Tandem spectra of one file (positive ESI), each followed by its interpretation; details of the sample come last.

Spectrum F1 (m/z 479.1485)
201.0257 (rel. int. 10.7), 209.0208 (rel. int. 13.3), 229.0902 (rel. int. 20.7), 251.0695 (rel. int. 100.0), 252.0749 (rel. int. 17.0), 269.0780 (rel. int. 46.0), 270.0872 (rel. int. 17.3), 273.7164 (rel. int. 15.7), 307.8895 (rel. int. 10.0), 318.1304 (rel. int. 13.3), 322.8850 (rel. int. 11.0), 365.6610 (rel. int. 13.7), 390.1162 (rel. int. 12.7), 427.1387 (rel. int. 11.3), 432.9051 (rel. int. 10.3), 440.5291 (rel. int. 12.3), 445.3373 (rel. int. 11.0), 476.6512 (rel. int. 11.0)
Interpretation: Tentative composition C28H24NaO6+. This ion alone may not settle the call. Confidence 0.62. It comes off at 9.2 min.
Peak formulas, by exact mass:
m/z 269.0780 C14H14NaO4+
m/z 209.0208 C11H6NaO3+

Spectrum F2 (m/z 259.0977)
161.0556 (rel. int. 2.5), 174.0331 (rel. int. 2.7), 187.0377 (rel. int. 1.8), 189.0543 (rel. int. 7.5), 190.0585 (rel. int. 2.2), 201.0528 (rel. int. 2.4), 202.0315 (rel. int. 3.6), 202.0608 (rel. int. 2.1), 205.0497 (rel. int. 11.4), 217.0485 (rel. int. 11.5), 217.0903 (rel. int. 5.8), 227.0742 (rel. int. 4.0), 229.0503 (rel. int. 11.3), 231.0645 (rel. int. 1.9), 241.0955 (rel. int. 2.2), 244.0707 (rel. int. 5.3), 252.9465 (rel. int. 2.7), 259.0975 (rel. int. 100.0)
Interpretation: The ion is C15H15O4+. This scan alone may not settle the call. Confidence 0.94. It comes off at 9.2 min.
Peak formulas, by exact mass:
m/z 259.0975 C15H15O4+ (precursor)
m/z 231.0645 C13H11O4+ (C2H4 lost)
m/z 229.0503 C13H9O4+ (C2H6 lost)
m/z 217.0485 C12H9O4+ (C3H6 lost)
m/z 205.0497 C11H9O4+ (C4H6 lost)
m/z 189.0543 C11H9O3+ (C4H6O lost)

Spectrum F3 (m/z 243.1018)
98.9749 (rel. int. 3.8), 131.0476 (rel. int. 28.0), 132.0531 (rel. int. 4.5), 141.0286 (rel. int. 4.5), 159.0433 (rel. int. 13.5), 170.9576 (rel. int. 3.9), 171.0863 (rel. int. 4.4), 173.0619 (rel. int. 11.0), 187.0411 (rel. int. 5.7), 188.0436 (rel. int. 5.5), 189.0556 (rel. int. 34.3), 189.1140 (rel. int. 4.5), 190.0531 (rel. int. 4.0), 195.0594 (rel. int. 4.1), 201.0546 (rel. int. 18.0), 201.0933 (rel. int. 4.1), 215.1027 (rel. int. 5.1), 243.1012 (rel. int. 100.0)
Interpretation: C15H15O3+; most likely C15H14O3 as [M+H]+. No structure assigned. Likely class: Coumarins and derivatives. Confidence 0.78. It comes off at 9.2 min.
Peak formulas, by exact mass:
m/z 243.1012 C15H15O3+ (precursor)
m/z 201.0933 C13H13O2+ (C2H2O lost)
m/z 201.0546 C12H9O3+ (C3H6 lost)
m/z 189.0556 C11H9O3+ (C4H6 lost)
m/z 187.0411 C11H7O3+ (C4H8 lost)
m/z 173.0619 C11H9O2+ (C4H6O lost)
m/z 159.0433 C10H7O2+ (C5H8O lost)

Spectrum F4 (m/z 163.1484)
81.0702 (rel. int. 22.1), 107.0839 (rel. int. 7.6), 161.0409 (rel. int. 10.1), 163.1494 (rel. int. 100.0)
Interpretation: Tentative composition C12H19+. Possibly formed in the source. Confidence 0.51. It comes off at 9.2 min.
Peak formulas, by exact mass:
m/z 163.1494 C12H19+ (precursor)
m/z 81.0702 C6H9+ (C6H10 lost)

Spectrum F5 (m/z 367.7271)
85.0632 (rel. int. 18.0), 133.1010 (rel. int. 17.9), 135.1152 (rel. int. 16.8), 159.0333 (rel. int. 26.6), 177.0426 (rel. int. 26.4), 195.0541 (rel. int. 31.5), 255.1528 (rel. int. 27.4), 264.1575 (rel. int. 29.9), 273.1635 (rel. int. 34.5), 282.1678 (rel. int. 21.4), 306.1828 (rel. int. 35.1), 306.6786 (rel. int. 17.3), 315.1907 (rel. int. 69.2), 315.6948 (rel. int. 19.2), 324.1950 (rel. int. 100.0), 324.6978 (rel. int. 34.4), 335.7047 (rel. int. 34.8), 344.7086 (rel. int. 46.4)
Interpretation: No annotation. It comes off at 9.4 min.

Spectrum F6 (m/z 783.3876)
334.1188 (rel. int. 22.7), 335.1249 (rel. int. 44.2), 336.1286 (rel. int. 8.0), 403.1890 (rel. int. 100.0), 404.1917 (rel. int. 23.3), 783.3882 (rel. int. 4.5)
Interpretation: Tentative composition C48H56NaO8+. Likely class: Coumarins and derivatives. Confidence 0.86. It comes off at 9.3 min.
Peak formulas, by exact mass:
m/z 783.3882 C48H56NaO8+ (precursor)
m/z 335.1249 C19H20NaO4+

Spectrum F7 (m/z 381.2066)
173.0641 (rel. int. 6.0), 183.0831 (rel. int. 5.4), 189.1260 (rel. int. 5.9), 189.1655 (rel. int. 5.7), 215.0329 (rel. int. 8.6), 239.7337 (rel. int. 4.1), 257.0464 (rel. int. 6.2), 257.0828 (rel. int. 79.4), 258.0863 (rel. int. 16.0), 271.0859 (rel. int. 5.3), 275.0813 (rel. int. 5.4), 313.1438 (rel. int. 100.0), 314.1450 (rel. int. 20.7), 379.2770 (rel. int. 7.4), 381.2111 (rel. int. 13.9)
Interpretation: C24H29O4+; most likely C24H28O4 as [M+H]+. No structure assigned. Likely class: Coumarins and derivatives. This scan alone may not settle the call. Confidence 0.81. It comes off at 9.5 min.
Possible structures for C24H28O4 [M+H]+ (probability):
Ponfolin, C=CC(C)(C)Oc1c2c(c(C(C)(C)C=C)c3oc(=O)ccc13)OC(C)(C)C=C2, p=39%
Clausarin, C=CC(C)(C)c1cc2c(O)c3c(c(C(C)(C)C=C)c2oc1=O)OC(C)(C)C=C3, p=5%
not listed, p=56%
Peak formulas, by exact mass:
m/z 381.2111 C24H29O4+ (precursor)
m/z 313.1438 C19H21O4+ (C5H8 lost)
m/z 257.0828 C15H13O4+ (C9H16 lost)
m/z 215.0329 C12H7O4+ (C12H22 lost)
m/z 189.1655 C14H21+ (C10H8O4 lost)

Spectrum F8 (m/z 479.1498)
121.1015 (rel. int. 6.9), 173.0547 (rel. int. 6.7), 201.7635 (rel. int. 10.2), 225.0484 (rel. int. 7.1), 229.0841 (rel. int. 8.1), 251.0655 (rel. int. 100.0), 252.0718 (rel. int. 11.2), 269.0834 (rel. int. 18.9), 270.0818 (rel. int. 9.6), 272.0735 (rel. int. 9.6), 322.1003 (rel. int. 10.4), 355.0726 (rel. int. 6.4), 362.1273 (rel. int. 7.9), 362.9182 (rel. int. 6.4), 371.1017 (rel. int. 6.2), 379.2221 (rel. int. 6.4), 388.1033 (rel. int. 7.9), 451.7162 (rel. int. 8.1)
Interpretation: Tentative composition C28H24NaO6+. This spectrum alone may not be enough to confirm it. It comes off at 9.1 min.

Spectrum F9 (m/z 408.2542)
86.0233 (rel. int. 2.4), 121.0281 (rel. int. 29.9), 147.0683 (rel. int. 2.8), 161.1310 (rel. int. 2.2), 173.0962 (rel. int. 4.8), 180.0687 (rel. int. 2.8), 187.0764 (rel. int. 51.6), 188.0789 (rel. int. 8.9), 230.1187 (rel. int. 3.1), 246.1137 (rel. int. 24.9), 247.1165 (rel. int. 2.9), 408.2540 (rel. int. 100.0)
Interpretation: Tentative composition C26H34NO3+. This scan alone may not settle the call. Confidence 0.77. It comes off at 9.2 min.
Peak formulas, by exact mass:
m/z 408.2540 C26H34NO3+ (precursor)
m/z 246.1137 C14H16NO3+ (C12H18 lost)
m/z 230.1187 C14H16NO2+ (C12H18O lost)
m/z 187.0764 C12H11O2+
m/z 173.0962 C12H13O+
m/z 121.0281 C7H5O2+
m/z 86.0233 C3H4NO2+

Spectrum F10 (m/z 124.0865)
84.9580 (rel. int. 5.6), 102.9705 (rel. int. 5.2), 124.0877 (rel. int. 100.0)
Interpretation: Tentative composition C6H10N3+. It comes off at 9.5 min.

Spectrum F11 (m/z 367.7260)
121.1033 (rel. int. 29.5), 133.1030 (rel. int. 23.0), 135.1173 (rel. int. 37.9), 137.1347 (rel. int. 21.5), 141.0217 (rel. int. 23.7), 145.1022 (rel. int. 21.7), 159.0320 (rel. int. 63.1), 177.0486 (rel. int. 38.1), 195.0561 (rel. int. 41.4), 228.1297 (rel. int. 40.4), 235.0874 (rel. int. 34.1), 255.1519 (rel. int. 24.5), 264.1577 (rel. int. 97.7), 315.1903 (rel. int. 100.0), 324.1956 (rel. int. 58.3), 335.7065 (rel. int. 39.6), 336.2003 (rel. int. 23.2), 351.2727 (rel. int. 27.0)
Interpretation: Small ions: 145.1022 C11H13+, 135.1173 C10H15+. It comes off at 9.4 min.

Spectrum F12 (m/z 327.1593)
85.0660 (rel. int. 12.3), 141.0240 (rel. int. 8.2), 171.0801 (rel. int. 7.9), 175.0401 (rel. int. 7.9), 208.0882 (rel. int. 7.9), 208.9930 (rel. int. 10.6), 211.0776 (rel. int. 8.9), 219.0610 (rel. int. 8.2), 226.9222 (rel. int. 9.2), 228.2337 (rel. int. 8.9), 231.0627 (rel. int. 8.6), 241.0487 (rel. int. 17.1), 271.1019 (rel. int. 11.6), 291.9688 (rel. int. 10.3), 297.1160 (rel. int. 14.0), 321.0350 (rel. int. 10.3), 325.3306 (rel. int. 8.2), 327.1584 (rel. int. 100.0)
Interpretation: Tentative composition C20H23O4+. It comes off at 9.3 min.

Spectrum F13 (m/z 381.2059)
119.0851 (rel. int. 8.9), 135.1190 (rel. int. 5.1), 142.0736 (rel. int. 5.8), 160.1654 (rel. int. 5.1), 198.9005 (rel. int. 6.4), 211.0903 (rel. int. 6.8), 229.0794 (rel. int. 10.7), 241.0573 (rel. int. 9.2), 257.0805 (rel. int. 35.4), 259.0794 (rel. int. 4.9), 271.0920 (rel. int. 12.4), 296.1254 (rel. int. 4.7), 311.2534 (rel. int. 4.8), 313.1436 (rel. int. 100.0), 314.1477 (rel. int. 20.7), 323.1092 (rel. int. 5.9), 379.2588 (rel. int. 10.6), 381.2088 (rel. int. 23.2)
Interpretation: C24H29O4+; most likely C24H28O4 as [M+H]+. No structure assigned. Likely class: Coumarins and derivatives. This scan alone may not settle the call. Confidence 0.81. It comes off at 9.5 min.
Possible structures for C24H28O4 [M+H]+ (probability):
Ponfolin, C=CC(C)(C)Oc1c2c(c(C(C)(C)C=C)c3oc(=O)ccc13)OC(C)(C)C=C2, p=39%
Clausarin, C=CC(C)(C)c1cc2c(O)c3c(c(C(C)(C)C=C)c2oc1=O)OC(C)(C)C=C3, p=5%
not listed, p=56%
Peak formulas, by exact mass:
m/z 381.2088 C24H29O4+ (precursor)
m/z 313.1436 C19H21O4+ (C5H8 lost)
m/z 257.0805 C15H13O4+ (C9H16 lost)
m/z 119.0851 C9H11+

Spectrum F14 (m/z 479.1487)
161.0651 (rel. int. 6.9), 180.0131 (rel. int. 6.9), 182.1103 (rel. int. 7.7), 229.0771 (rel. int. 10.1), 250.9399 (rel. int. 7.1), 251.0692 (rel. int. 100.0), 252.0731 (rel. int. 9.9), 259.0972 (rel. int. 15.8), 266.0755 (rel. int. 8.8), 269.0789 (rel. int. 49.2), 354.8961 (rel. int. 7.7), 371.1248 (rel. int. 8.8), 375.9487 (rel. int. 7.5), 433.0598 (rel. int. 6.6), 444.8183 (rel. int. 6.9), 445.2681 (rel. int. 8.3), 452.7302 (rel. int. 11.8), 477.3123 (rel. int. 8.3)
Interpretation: Tentative composition C28H24NaO6+. This spectrum alone may not be enough to confirm it. Confidence 0.59. It comes off at 9.2 min.
Peak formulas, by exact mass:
m/z 371.1248 C22H20NaO4+ (C6H4O2 lost)
m/z 269.0789 C14H14NaO4+

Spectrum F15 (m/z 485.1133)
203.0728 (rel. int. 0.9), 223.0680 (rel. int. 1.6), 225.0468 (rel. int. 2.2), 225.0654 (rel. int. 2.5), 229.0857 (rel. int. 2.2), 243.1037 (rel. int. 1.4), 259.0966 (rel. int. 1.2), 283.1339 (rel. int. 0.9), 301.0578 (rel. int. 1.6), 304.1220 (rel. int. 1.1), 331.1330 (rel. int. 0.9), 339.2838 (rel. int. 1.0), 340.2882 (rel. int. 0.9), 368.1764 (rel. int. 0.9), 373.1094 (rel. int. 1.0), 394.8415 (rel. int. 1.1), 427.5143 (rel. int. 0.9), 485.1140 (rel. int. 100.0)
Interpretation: Tentative composition C23H21F3N2NaO3S+. This ion alone may not settle the call. Confidence 0.78. It comes off at 9.1 min.

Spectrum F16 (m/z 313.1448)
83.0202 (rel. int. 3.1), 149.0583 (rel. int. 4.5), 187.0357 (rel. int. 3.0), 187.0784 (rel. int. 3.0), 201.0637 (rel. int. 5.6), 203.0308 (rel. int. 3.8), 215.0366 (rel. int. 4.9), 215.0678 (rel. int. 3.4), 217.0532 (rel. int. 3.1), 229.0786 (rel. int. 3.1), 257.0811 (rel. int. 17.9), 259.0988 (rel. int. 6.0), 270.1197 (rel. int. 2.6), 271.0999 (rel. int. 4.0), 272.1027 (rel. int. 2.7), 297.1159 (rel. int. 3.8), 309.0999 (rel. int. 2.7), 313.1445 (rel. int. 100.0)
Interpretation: C19H21O4+; most likely C19H20O4 as [M+H]+. No structure assigned. It comes off at 9.3 min.

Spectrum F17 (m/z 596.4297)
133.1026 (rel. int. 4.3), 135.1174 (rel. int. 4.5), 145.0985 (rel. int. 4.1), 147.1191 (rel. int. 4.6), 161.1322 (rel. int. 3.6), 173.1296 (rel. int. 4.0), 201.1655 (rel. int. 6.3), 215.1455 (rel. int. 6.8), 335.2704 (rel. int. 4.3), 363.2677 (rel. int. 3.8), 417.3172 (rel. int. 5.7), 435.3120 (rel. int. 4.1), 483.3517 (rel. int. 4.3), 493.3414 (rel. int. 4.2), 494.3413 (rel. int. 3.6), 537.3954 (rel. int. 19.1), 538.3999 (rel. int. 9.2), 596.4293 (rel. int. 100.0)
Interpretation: Tentative composition C37H58NO5+. This ion alone may not settle the call. Confidence 0.68. It comes off at 9.4 min.
Peak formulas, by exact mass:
m/z 596.4293 C37H58NO5+ (precursor)
m/z 537.3954 C35H53O4+ (C2H5NO lost)
m/z 494.3413 C35H44NO+ (C2H14O4 lost)
m/z 435.3120 C26H43O5+ (C11H15N lost)
m/z 417.3172 C30H41O+ (C7H17NO4 lost)
m/z 363.2677 C26H35O+
m/z 215.1455 C15H19O+
m/z 201.1655 C15H21+
m/z 161.1322 C12H17+
m/z 135.1174 C10H15+
m/z 133.1026 C10H13+

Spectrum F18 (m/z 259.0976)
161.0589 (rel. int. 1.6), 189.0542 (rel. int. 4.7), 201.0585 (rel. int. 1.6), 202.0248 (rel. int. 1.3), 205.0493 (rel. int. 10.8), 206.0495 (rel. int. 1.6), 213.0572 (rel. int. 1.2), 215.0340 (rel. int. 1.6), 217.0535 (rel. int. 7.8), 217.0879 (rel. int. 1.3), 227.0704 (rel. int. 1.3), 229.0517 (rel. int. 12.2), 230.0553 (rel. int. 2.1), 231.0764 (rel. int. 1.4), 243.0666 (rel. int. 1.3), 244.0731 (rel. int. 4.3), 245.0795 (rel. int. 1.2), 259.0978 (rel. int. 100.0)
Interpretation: C15H15O4+; most likely C15H14O4 as [M+H]+. No structure assigned. Confidence 0.71. It comes off at 9.2 min.
Peak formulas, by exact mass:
m/z 259.0978 C15H15O4+ (precursor)
m/z 245.0795 C14H13O4+ (CH2 lost)
m/z 243.0666 C14H11O4+ (CH4 lost)
m/z 229.0517 C13H9O4+ (C2H6 lost)
m/z 227.0704 C14H11O3+ (CH4O lost)
m/z 217.0879 C13H13O3+ (C2H2O lost)
m/z 215.0340 C12H7O4+ (C3H8 lost)
m/z 213.0572 C13H9O3+ (C2H6O lost)
m/z 205.0493 C11H9O4+ (C4H6 lost)
m/z 189.0542 C11H9O3+ (C4H6O lost)
m/z 161.0589 C10H9O2+ (C5H6O2 lost)

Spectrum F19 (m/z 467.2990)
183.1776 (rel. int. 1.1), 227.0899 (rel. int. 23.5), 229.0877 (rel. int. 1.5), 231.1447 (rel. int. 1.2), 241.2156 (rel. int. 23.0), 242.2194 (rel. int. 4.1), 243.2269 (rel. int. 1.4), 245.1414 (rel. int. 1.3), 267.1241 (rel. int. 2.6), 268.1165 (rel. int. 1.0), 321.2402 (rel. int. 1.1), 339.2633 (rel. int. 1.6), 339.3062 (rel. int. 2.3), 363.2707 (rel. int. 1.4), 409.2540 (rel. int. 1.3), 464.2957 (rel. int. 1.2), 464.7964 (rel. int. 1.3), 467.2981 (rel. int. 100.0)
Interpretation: Tentative composition C24H44NaO7+. This ion alone may not settle the call. Confidence 0.76. It comes off at 9.3 min.
Peak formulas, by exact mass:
m/z 467.2981 C24H44NaO7+ (precursor)
m/z 409.2540 C21H38NaO6+ (C3H6O lost)
m/z 321.2402 C18H34NaO3+ (C6H10O4 lost)
m/z 245.1414 C12H21O5+
m/z 241.2156 C15H29O2+
m/z 227.0899 C9H16NaO5+

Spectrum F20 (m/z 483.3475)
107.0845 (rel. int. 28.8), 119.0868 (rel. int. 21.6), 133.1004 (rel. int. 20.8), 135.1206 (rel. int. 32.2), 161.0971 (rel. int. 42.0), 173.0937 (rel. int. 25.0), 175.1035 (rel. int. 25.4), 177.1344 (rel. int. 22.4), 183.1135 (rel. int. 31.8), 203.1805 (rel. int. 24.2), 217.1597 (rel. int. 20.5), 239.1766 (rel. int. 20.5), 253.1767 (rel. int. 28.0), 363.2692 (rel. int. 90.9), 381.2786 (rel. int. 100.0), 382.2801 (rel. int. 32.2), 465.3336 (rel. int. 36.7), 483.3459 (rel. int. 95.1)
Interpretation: Tentative composition C31H47O4+. It comes off at 9.4 min.

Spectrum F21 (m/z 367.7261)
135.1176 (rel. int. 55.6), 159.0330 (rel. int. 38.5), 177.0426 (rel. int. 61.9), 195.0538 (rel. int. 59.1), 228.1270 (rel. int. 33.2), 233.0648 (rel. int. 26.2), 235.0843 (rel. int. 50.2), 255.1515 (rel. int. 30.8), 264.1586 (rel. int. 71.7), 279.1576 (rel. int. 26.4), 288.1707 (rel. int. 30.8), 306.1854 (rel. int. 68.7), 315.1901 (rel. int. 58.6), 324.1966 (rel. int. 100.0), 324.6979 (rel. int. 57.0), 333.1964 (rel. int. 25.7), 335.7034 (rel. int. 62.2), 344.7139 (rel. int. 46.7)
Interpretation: Mass differences fit CH4O to 335.7034. Small ions: 135.1176 C10H15+. It comes off at 9.4 min.

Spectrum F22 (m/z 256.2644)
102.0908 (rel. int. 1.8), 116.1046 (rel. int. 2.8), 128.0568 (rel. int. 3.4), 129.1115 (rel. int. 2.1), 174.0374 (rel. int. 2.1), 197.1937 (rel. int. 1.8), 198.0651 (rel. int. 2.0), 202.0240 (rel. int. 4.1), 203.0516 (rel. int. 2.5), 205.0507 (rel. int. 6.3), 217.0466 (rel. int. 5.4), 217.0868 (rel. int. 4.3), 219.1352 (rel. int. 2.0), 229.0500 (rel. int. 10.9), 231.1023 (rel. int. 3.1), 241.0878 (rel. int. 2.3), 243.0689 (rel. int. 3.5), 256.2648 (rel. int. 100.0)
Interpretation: Tentative composition C16H34NO+. This scan alone may not settle the call. It comes off at 9.1 min.

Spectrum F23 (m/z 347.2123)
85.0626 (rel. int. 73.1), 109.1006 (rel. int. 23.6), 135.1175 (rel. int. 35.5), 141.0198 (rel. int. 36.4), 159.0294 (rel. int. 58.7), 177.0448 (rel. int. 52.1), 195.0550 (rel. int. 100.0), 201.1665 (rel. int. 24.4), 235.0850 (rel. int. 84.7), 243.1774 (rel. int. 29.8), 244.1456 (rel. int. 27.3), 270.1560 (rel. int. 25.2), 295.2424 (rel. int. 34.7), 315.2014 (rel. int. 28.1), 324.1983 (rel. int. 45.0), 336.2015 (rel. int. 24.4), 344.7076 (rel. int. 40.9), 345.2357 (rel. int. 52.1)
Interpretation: Tentative composition C23H27N2O+. Much of the strong signal is not assigned to this ion. It comes off at 9.4 min.

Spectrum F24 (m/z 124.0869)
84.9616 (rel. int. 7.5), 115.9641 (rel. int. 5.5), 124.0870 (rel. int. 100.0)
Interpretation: Tentative composition C6H10N3+. This scan alone may not settle the call. It comes off at 9.5 min.

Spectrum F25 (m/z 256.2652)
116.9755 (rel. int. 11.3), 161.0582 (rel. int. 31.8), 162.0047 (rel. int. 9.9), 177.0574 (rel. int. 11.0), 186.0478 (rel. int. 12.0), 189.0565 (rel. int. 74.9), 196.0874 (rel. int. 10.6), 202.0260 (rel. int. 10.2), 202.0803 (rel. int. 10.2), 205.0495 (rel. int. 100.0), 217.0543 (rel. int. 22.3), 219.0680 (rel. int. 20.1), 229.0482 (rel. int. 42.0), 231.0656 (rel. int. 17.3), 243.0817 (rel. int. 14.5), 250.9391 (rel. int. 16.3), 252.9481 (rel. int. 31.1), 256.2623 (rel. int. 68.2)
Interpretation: Tentative composition C16H34NO+. This scan alone may not settle the call. Much of the strong signal is not assigned to this ion. It comes off at 9.2 min.

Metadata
Source: Citrus sinensis
Instrument: maXis 4G
Preparation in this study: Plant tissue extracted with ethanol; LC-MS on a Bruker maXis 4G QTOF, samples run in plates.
Genotype: rootstock: Sour Orange
Hlb disease rating: 2.5
Material: Roots
Health: Survivor
Strain: Parson Brown
Dataset: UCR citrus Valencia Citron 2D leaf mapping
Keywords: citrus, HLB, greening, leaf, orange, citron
